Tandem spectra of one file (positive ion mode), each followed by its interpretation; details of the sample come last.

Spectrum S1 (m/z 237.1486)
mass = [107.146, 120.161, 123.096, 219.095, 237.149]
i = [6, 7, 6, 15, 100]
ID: Best ion formula, uncertain: C14H21O3+. RT 600 s.

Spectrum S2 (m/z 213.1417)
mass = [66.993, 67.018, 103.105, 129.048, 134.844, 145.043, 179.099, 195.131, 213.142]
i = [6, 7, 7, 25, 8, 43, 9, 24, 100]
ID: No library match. No confident formula. Losses from the precursor: H2O to 195.131. RT 607 s.

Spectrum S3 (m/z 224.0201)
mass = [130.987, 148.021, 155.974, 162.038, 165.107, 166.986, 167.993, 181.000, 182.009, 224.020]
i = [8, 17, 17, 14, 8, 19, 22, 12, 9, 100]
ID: Tentatively 1-(1,3-benzothiazol-2-ylsulfanyl)propan-2-one, CC(=O)CSc1nc2ccccc2s1 (C10H9NOS2, [M+H]+). Likely class: Benzothiazoles. (p = 0.55). RT 623 s.
Fragment ions: m/z 224.020 C10H10NOS2+ (precursor); m/z 182.009 C8H8NS2+ loss of C2H2O; m/z 167.993 C7H6NS2+ loss of C3H4O; m/z 166.986 C7H5NS2+•; m/z 162.038 C9H8NS+ loss of CH2OS; m/z 148.021 C8H6NS+ loss of C2H4OS
Candidates for C10H9NOS2 [M+H]+, with the chance of each: 1-(1,3-benzothiazol-2-ylsulfanyl)propan-2-one, CC(=O)CSc1nc2ccccc2s1, p=55%; none of these, p=45%

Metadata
Mass spectrometer: Q Exactive
Sample: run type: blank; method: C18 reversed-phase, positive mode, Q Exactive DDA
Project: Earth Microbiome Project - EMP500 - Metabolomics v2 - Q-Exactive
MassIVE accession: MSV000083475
